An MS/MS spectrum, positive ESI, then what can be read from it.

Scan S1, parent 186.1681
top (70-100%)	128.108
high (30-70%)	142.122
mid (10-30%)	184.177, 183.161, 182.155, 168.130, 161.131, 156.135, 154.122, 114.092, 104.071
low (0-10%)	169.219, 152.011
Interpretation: Unknown. Elutes at 315 s.

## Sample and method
Species: Homo sapiens
MS platform: maXis
Preparation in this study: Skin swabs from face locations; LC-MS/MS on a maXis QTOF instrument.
This injection: time: day 1, 0 hours after first use; material: facial skin swab; treatment: Colgate facial cleanser
Study: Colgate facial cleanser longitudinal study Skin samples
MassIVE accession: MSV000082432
